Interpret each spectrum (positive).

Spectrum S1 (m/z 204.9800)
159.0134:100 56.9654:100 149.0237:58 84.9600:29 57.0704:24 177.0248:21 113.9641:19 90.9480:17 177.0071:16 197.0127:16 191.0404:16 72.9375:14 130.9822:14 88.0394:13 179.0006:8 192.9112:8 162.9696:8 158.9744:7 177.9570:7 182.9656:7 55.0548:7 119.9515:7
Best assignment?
Precursor loses C5H8O4 to 72.9375. RT = 880 s

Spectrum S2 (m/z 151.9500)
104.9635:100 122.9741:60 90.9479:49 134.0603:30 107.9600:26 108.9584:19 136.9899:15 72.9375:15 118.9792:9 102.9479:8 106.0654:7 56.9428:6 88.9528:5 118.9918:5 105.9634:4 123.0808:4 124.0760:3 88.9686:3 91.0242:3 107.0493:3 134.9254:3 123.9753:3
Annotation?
Likely inorganic or metal-containing ion. (p = 0.80). RT = 880 s

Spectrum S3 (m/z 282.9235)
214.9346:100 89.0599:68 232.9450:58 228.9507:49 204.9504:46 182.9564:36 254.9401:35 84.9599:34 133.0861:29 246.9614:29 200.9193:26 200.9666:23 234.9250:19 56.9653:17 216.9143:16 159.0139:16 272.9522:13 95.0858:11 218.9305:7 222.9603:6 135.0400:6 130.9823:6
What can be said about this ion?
Best ion formula, uncertain: C7H6BrN2NaO2P+. RT = 881 s

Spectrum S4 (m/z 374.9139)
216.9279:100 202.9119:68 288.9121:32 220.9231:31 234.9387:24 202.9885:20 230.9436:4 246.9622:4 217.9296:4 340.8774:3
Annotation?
Likely inorganic or metal-containing ion. (p = 0.80). RT = 882 s

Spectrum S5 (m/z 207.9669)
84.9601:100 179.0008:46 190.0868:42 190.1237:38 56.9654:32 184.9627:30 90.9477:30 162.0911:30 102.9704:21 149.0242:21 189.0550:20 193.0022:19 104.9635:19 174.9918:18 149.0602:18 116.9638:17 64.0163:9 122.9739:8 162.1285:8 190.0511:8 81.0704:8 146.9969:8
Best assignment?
Not annotated. RT = 883 s

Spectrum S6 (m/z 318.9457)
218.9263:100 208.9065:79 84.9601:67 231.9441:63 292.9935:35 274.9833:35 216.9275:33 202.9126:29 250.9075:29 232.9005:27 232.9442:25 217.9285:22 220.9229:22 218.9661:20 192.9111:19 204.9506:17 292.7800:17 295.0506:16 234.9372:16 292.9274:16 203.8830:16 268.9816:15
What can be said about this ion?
No confident match or formula. RT = 884 s

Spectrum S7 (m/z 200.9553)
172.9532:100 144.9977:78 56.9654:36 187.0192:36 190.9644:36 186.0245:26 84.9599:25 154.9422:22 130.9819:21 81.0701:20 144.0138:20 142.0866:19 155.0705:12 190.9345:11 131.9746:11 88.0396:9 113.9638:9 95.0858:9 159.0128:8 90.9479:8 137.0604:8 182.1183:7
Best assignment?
Unknown. RT = 884 s

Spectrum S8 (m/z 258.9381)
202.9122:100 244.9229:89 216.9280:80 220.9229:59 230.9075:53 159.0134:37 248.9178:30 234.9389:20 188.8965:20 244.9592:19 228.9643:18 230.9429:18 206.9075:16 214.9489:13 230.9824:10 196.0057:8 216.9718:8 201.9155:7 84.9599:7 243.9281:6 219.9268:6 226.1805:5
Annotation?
Likely inorganic or metal-containing ion. (p = 0.80). RT = 885 s

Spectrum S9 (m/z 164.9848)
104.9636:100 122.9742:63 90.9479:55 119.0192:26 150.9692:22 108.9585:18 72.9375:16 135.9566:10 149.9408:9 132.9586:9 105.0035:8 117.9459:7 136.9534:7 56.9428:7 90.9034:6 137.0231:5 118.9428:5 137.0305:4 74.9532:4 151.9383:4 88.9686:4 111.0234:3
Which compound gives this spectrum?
Likely inorganic or metal-containing ion. (p = 0.80). RT = 885 s

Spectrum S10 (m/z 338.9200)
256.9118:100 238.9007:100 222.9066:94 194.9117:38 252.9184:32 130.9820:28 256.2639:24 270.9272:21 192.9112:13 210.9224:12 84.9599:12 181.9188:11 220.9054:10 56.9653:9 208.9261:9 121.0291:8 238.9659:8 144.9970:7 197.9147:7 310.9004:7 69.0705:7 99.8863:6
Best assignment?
By mass alone: 69.0705 C5H9+. RT = 885 s

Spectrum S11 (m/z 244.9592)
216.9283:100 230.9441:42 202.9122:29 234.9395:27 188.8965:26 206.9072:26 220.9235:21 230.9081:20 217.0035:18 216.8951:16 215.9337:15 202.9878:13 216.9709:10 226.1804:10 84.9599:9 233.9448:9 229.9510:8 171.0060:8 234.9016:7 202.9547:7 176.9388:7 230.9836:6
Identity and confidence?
Precursor loses C2H4 to 216.9283, C3H6 to 202.9122, C4H8 to 188.8965. RT = 886 s

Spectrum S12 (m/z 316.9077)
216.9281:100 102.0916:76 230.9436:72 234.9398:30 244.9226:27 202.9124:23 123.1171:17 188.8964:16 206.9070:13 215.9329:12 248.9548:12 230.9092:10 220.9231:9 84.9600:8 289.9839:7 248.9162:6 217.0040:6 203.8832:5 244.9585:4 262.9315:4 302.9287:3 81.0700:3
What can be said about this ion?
Likely inorganic or metal-containing ion. (p = 0.80). RT = 887 s

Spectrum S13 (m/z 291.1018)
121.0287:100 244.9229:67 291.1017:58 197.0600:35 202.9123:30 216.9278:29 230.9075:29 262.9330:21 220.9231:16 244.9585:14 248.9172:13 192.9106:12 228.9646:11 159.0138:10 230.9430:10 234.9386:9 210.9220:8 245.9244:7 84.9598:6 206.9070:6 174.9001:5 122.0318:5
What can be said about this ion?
Best ion formula, uncertain: C19H15O3+. Much of the strong signal is not assigned to this ion. RT = 889 s

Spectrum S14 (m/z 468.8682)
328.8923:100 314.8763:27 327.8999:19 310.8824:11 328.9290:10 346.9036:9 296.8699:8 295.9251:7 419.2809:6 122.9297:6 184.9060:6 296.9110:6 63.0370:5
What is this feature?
Likely inorganic or metal-containing ion. (p = 0.80). RT = 890 s

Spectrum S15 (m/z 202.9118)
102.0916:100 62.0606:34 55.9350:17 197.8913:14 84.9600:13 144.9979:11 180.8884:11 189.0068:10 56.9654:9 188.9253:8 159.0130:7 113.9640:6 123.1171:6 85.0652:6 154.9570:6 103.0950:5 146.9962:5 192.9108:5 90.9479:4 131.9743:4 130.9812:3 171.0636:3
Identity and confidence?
Likely inorganic or metal-containing ion. (p = 0.80). RT = 893 s

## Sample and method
Instrument: Q Exactive
Study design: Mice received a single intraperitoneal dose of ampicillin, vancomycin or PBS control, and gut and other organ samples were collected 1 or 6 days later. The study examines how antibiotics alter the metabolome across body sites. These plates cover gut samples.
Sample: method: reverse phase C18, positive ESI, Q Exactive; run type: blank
Title: ABX 3D Mouse Plates 1-16
